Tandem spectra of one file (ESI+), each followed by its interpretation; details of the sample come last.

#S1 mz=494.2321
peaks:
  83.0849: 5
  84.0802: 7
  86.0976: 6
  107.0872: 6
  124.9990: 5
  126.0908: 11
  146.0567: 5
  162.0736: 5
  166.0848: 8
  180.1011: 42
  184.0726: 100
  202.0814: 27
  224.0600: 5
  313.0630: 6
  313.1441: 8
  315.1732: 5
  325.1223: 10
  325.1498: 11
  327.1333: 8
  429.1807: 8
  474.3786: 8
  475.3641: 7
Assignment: Low-mass fragments fit 126.0908 C7H12NO+, 84.0802 C5H10N+, 83.0849 C6H11+. No confident formula. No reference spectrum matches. RT 4.1 min.

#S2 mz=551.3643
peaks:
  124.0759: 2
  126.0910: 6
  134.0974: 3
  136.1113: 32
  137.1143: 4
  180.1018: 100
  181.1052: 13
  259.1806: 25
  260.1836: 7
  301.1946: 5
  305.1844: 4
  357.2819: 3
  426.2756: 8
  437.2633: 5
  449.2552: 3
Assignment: Low-mass fragments fit 136.1113 C9H14N+, 126.0910 C7H12NO+. No confident formula. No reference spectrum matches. RT 6.0 min.

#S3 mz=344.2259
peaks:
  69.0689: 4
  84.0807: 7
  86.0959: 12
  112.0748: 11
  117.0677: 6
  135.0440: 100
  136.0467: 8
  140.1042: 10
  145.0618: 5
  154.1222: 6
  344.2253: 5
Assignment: [M+H]+ of C21H29NO3, probably Piperolein B, O=C(CCCCCCC=Cc1ccc2c(c1)OCO2)N1CCCCC1. Likely class: Benzodioxoles. (p = 0.80). RT 6.8 min.
Ranked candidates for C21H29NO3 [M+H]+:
- Piperolein B, O=C(CCCCCCC=Cc1ccc2c(c1)OCO2)N1CCCCC1, p=80%
- none of these, p=20%
Annotated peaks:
- 154.1222: C9H16NO+ (piece *CCCC(=O)N1CCCCC1)
- 135.0440: C8H7O2+
- 112.0748: C6H10NO+ (piece *C(=O)N1CCCCC1)
- 86.0959: C5H12N+ (piece *N1CCCCC1)
- 84.0807: C5H10N+ tetrahydropyridinium (piperidine type)
- 69.0689: C5H9+

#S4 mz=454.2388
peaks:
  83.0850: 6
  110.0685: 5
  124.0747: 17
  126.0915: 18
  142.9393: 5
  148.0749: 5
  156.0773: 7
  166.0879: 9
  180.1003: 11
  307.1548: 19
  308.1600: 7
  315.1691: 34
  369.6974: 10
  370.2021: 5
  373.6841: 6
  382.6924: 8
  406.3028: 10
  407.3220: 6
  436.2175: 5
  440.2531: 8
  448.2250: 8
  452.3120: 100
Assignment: Low-mass fragments fit 126.0915 C7H12NO+, 83.0850 C6H11+. No confident formula. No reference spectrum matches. RT 4.5 min.

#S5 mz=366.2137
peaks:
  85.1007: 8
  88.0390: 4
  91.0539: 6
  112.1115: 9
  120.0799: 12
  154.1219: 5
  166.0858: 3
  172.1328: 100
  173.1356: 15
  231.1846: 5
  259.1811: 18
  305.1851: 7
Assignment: Low-mass fragments fit 172.1328 C9H18NO2+, 120.0799 C8H10N+, 112.1115 C7H14N+, 91.0539 C7H7+, 85.1007 C6H13+. Candidate ion formulas, none certain: C20H32NO3S+, score 0.23; C16H32NO8+, score 0.10. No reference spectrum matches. RT 4.0 min.

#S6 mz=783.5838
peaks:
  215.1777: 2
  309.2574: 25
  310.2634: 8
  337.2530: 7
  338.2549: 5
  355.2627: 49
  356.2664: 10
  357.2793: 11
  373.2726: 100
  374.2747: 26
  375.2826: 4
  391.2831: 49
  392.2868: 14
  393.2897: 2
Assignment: [M+H]+ of C48H78O8; a weak lead is CC(CCC(=O)O)C1CCC2C3C(O)CC4CC(OC(=O)CCC(C)C5CCC6C7C(O)CC8CC(O)CCC8(C)C7CC(O)C56C)CCC4(C)C3CCC12C or something close to it. This scan alone may not settle the call. (p = 0.51). RT 5.6 min.
Ranked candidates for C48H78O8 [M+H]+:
- CC(CCC(=O)O)C1CCC2C3C(O)CC4CC(OC(=O)CCC(C)C5CCC6C7C(O)CC8CC(O)CCC8(C)C7CC(O)C56C)CCC4(C)C3CCC12C, p=27%
- CC(CCC(=O)OC1CCC2(C)C(C1)CC(O)C1C2CC(O)C2(C)C(C(C)CCC(=O)O)CCC12)C1CCC2C3CCC4CC(O)CCC4(C)C3CC(O)C12C, p=7%
- CC(CCC(=O)OC1CCC2(C)C(C1)CC(O)C1C2CC(O)C2(C)C(C(C)CCC(=O)O)CCC12)C1CCC2C3C(O)CC4CC(O)CCC4(C)C3CCC12C, p=5%
- none of these, p=61%
Annotated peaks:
- 391.2831: C24H39O4+
- 373.2726: C24H37O3+
- 355.2627: C24H35O2+
- 309.2574: C23H33+

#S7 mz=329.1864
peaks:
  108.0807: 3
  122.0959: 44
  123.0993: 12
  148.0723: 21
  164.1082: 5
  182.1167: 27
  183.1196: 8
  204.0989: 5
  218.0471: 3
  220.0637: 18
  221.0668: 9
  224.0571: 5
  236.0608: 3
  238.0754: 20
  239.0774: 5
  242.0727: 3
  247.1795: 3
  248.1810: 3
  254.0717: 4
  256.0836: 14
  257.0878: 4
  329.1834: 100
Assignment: Ion formula probably C17H26N2NaO3+. RT 4.4 min.

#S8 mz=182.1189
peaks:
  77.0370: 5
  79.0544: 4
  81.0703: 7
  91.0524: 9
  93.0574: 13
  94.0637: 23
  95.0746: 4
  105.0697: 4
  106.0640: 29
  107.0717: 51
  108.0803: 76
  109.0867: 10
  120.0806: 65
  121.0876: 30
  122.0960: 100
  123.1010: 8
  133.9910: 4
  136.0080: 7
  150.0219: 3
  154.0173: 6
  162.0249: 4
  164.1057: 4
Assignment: C10H16NO2+; most likely C10H15NO2 as [M+H]+. No structure assigned. (p = 0.71). RT 4.4 min.
Annotated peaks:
- 164.1057: C10H14NO+
- 122.0960: C8H12N+
- 121.0876: C8H11N+•
- 120.0806: C8H10N+
- 108.0803: C7H10N+
- 107.0717: C7H9N+•
- 106.0640: C7H8N+
- 94.0637: C6H8N+
- 93.0574: C6H7N+•
- 81.0703: C6H9+
- 79.0544: C6H7+

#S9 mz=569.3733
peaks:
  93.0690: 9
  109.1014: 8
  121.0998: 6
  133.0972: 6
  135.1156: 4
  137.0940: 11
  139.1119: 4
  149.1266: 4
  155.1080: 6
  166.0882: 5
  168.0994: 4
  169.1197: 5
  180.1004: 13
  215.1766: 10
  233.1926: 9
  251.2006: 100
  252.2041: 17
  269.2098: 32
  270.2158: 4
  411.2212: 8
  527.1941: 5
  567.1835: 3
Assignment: Low-mass fragments fit 109.1014 C8H13+, 93.0690 C7H9+. No confident formula. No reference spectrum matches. RT 4.6 min.

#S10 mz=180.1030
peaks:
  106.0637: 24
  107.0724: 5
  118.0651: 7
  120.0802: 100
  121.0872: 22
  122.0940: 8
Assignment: C10H14NO2+; most likely C10H13NO2 as [M+H]+. No structure assigned. Likely class: Pyridines and derivatives. (p = 0.78). RT 5.4 min.
Annotated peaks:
- 121.0872: C8H11N+•
- 120.0802: C8H10N+
- 118.0651: C8H8N+
- 106.0637: C7H8N+

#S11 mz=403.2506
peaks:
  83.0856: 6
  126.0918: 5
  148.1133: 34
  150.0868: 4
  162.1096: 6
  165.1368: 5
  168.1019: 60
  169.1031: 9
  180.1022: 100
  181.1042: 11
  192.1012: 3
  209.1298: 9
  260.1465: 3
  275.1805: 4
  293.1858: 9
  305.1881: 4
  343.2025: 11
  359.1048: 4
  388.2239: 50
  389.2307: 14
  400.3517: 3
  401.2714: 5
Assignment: Low-mass fragments fit 168.1019 C9H14NO2+, 83.0856 C6H11+. No confident formula. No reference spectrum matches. RT 4.9 min.

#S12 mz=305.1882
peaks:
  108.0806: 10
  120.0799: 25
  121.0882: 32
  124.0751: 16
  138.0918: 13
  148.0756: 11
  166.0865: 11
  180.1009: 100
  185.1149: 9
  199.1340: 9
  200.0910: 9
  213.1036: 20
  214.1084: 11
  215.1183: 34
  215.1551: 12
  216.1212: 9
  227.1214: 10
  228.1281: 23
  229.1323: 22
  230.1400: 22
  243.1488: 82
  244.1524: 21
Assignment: Ion formula probably C17H25N2O3+. (p = 0.51). RT 4.8 min.
Annotated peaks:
- 243.1488: C15H19N2O+
- 230.1400: C14H18N2O+•
- 229.1323: C14H17N2O+
- 214.1084: C13H14N2O+•
- 180.1009: C10H14NO2+
- 166.0865: C9H12NO2+
- 148.0756: C9H10NO+
- 138.0918: C8H12NO+
- 124.0751: C7H10NO+
- 121.0882: C8H11N+•
- 120.0799: C8H10N+
- 108.0806: C7H10N+

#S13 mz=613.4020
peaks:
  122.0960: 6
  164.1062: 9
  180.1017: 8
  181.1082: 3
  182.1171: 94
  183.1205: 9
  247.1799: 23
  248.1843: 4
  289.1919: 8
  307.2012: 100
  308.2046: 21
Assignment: Low-mass fragments fit 164.1062 C10H14NO+, 122.0960 C8H12N+. No confident formula. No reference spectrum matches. RT 4.4 min.

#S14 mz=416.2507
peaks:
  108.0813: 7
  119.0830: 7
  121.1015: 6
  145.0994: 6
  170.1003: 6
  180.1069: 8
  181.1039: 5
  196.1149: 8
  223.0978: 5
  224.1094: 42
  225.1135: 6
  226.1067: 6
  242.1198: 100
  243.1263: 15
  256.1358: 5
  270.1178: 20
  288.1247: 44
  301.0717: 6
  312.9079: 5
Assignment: Candidate ion formulas, none certain: C21H38NO5S+, score 0.09. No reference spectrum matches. RT 4.8 min.

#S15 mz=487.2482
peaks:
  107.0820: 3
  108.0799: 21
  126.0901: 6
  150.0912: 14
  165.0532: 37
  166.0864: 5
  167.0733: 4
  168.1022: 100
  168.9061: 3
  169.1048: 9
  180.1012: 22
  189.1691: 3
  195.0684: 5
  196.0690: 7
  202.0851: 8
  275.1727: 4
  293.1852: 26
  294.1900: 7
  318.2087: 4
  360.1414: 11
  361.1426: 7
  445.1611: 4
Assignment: Low-mass fragments fit 150.0912 C9H12NO+, 108.0799 C7H10N+. No confident formula. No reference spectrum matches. RT 4.2 min.

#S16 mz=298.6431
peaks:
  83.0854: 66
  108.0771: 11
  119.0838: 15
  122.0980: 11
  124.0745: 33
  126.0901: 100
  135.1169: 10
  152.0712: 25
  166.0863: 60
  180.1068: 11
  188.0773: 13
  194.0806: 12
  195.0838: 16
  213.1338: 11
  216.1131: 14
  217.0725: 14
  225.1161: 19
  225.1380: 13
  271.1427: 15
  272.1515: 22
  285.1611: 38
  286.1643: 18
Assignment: Low-mass fragments fit 83.0854 C6H11+. No confident formula. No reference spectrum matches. RT 4.1 min.

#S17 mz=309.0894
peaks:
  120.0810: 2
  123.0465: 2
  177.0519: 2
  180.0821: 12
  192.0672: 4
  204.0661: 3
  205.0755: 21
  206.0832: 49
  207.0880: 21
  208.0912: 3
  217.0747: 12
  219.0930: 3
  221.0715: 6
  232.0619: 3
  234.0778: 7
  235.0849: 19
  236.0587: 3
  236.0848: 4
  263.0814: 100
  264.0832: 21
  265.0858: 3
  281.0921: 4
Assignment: [M+H]+ of C17H12N2O4, probably Flazin, O=C(O)c1cc2c([nH]c3ccccc32)c(-c2ccc(CO)o2)n1. Likely class: Harmala alkaloids. (p = 0.80). RT 4.1 min.
Ranked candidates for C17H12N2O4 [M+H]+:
- Flazin, O=C(O)c1cc2c([nH]c3ccccc32)c(-c2ccc(CO)o2)n1, p=80%
- none of these, p=20%
Annotated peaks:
- 281.0921: C16H13N2O3+
- 263.0814: C16H11N2O2+
- 235.0849: C15H11N2O+
- 217.0747: C15H9N2+
- 206.0832: C14H10N2+•
- 205.0755: C14H9N2+

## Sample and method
Organism or sample type: Homo sapiens
Instrument: maXis
Study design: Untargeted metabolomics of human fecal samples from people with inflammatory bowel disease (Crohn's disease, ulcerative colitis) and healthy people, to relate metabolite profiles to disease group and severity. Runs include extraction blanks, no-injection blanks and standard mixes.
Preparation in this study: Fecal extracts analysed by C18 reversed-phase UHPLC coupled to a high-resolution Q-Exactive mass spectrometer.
Material: feces
Clinical group: healthy
Data set: IBD Severity Part 2 Human Samples
